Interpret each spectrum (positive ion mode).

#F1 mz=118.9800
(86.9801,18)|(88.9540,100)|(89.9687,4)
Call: Likely inorganic or metal-containing ion. This scan alone may not settle the call. Elutes at 641 s.

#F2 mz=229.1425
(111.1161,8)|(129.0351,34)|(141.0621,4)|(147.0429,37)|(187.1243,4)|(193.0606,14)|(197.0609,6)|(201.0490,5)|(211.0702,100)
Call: Tentative composition C12H21O4+. This scan alone may not settle the call. Some main peaks are unassigned, so the spectrum may be mixed. Elutes at 641 s.

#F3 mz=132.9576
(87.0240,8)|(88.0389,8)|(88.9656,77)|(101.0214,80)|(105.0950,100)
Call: Likely inorganic or metal-containing ion. This scan alone may not settle the call. Elutes at 641 s.

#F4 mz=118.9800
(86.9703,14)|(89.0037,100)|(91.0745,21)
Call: Likely inorganic or metal-containing ion. This scan alone may not settle the call. Elutes at 642 s.

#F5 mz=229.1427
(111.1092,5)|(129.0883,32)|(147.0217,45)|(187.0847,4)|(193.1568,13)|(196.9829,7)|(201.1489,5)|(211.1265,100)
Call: Tentative composition C12H21O4+. This scan alone may not settle the call. Some main peaks are unassigned, so the spectrum may be mixed. Elutes at 642 s.

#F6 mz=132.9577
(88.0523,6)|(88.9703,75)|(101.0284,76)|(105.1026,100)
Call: Likely inorganic or metal-containing ion. This scan alone may not settle the call. Elutes at 642 s.

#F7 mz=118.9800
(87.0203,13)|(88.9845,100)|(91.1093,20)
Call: Likely inorganic or metal-containing ion. This scan alone may not settle the call. Elutes at 643 s.

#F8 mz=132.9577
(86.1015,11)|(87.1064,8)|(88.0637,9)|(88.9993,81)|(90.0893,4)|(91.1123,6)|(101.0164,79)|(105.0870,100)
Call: Likely inorganic or metal-containing ion. This scan alone may not settle the call. Elutes at 643 s.

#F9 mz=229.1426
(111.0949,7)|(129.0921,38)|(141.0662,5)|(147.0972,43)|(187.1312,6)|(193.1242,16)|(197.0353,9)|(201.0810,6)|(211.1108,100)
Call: Composition C12H21O4+; not identified further. This scan alone may not settle the call. Some main peaks are unassigned, so the spectrum may be mixed. Elutes at 643 s.

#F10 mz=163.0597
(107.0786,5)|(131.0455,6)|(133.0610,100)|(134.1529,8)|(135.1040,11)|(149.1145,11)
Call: Tentative composition C6H11O5+. This scan alone may not settle the call. Some main peaks are unassigned, so the spectrum may be mixed. Elutes at 643 s.

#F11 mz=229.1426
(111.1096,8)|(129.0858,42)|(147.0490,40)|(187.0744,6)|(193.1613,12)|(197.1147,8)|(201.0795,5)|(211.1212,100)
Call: Tentative composition C12H21O4+. This scan alone may not settle the call. Some main peaks are unassigned, so the spectrum may be mixed. Elutes at 643 s.

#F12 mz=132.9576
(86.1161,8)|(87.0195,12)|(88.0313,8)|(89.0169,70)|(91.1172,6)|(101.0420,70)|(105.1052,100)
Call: Likely inorganic or metal-containing ion. This scan alone may not settle the call. Elutes at 644 s.

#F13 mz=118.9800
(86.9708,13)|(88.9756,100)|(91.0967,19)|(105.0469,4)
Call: Likely inorganic or metal-containing ion. This scan alone may not settle the call. Elutes at 644 s.

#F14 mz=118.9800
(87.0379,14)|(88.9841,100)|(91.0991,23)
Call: Likely inorganic or metal-containing ion. This scan alone may not settle the call. Elutes at 644 s.

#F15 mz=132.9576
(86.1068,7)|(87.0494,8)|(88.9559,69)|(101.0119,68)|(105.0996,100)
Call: Likely inorganic or metal-containing ion. This scan alone may not settle the call. Elutes at 645 s.

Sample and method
Sample origin: Homo sapiens
Acquired on: LTQ Orbitrap Velos (Thermo Scientific)
Preparation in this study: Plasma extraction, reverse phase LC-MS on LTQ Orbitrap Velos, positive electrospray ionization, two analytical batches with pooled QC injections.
Sample: material: maternal plasma
Project: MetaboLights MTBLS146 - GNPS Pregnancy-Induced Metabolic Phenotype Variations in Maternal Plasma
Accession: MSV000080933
